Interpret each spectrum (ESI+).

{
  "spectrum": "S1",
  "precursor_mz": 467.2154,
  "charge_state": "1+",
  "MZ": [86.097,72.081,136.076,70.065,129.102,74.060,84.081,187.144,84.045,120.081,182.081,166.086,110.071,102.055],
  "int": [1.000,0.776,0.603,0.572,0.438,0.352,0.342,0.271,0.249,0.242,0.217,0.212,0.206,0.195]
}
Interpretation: Ion C21H31N4O8+, likely [M+H]+ of C21H30N4O8; structure open. A better scan would help confirm this. Confidence 0.91. Eluted at 115 s.
Peak formulas, by exact mass: 70.065: C4H8N+ | 72.081: C4H10N+ | 74.060: C3H8NO+ | 84.045: C4H6NO+ | 84.081: C5H10N+ | 86.097: C5H12N+ | 102.055: C4H8NO2+ | 110.071: C5H8N3+ | 120.081: C8H10N+ | 129.102: C6H13N2O+ | 136.076: C8H10NO+ | 166.086: C9H12NO2+ | 182.081: C9H12NO3+ | 187.144: C9H19N2O2+
Chance of each structure for C21H30N4O8 [M+H]+: CC(N)C(=O)NC(CCC(=O)O)C(=O)NC(C(=O)NC(Cc1ccccc1)C(=O)O)C(C)O 0.41 | not listed 0.59

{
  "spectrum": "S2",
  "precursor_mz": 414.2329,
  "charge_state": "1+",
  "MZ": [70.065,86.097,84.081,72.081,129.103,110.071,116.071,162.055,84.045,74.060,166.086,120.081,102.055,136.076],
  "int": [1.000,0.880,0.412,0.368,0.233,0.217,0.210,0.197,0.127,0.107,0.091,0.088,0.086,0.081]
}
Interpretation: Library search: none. No formula scored well. Small ions: 129.103 C6H13N2O+, 120.081 C8H10N+, 116.071 C5H10NO2+, 102.055 C4H8NO2+, 86.097 C5H12N+, 84.081 C5H10N+, 84.045 C4H6NO+, 74.060 C3H8NO+, 72.081 C4H10N+, 70.065 C4H8N+. Possible markers: 86.097 (leucine or isoleucine immonium), 84.081 (lysine or pipecolate immonium), 70.065 (proline immonium). Eluted at 95 s.

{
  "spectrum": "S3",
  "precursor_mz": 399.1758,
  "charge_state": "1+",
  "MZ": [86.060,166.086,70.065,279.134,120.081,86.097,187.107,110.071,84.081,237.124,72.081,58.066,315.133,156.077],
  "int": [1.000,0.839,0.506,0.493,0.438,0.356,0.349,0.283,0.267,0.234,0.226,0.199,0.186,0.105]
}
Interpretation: Ion C18H27N2O8+, likely [M+H]+ of C18H26N2O8; structure open. Confidence 0.86. Eluted at 97 s.
Peak formulas, by exact mass: 58.066: C3H8N+ | 70.065: C4H8N+ | 72.081: C4H10N+ | 84.081: C5H10N+ | 86.060: C4H8NO+ | 86.097: C5H12N+ | 120.081: C8H10N+ | 166.086: C9H12NO2+ | 187.107: C8H15N2O3+ | 237.124: C12H17N2O3+ | 279.134: C14H19N2O4+ | 315.133: C17H19N2O4+ loss of CH8O4
Chance of each structure for C18H26N2O8 [M+H]+: CC(NC1OC(CO)C(O)C(O)C1O)C(=O)NC(Cc1ccccc1)C(=O)O (in silico) 0.12 | not listed 0.88

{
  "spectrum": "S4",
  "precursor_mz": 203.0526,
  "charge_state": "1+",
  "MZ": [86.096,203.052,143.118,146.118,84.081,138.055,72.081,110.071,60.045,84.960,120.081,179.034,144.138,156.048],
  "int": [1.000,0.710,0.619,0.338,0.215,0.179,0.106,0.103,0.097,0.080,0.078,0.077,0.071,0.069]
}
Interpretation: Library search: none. No formula scored well. Small ions: 138.055 C7H8NO2+, 110.071 C5H8N3+, 60.045 C2H6NO+. Eluted at 108 s.

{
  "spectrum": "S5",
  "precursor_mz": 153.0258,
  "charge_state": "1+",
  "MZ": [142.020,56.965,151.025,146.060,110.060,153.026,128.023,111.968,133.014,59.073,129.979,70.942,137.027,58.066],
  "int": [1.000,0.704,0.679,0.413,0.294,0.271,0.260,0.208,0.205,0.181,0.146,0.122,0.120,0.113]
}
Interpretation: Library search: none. No formula scored well. Eluted at 93 s.

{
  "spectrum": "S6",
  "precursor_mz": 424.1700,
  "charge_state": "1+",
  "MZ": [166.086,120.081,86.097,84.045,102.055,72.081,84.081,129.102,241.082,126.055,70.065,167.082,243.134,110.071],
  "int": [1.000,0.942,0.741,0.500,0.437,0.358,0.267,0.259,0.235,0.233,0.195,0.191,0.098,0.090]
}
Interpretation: Tentatively Glu-Glu-Phe, NC(CCC(=O)O)C(=O)NC(CCC(=O)O)C(=O)NC(Cc1ccccc1)C(=O)O or a related isomer (C19H25N3O8, [M+H]+). Class: Polypeptides. Confidence 0.62. Eluted at 102 s.
Peak formulas, by exact mass: 70.065: C4H8N+ | 72.081: C4H10N+ | 84.045: C4H6NO+ | 84.081: C5H10N+ | 86.097: C5H12N+ | 102.055: C4H8NO2+ | 110.071: C5H8N3+ | 120.081: C8H10N+ | 126.055: C6H8NO2+ | 129.102: C6H13N2O+ | 166.086: C9H12NO2+ | 167.082: C8H11N2O2+ | 241.082: C10H13N2O5+ | 243.134: C11H19N2O4+
Chance of each structure for C19H25N3O8 [M+H]+: Glu-Glu-Phe, NC(CCC(=O)O)C(=O)NC(CCC(=O)O)C(=O)NC(Cc1ccccc1)C(=O)O 0.62 | not listed 0.38

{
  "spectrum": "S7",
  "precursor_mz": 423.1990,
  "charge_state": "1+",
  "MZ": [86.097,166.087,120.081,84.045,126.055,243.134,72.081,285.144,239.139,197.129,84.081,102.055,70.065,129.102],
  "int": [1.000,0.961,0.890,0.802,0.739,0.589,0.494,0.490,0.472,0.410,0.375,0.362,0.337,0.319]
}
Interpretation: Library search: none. Candidate ion formulas, none certain: C18H27N6O6+ (score 0.16, explains 100%). Mass differences fit C6H12O6 to 243.134. Small ions: 129.102 C6H13N2O+, 126.055 C6H8NO2+, 120.081 C8H10N+, 102.055 C4H8NO2+, 86.097 C5H12N+, 84.081 C5H10N+, 84.045 C4H6NO+, 72.081 C4H10N+, 70.065 C4H8N+. Possible markers: 120.081 (phenylalanine immonium), 86.097 (leucine or isoleucine immonium), 84.081 (lysine or pipecolate immonium). Eluted at 96 s.

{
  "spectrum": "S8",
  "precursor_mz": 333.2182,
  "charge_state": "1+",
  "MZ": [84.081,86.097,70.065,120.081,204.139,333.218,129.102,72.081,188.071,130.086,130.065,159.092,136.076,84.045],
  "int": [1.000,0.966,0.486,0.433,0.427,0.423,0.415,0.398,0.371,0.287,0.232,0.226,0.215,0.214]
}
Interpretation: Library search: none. Candidate ion formulas, none certain: C19H29N2O3+ (score 0.33, explains 92%). Small ions: 159.092 C10H11N2+, 130.065 C9H8N+, 129.102 C6H13N2O+, 120.081 C8H10N+, 86.097 C5H12N+, 84.081 C5H10N+, 84.045 C4H6NO+, 72.081 C4H10N+, 70.065 C4H8N+. Possible markers: 159.092 (tryptophan immonium), 130.065 (indole methylene), 120.081 (phenylalanine immonium). Eluted at 110 s.
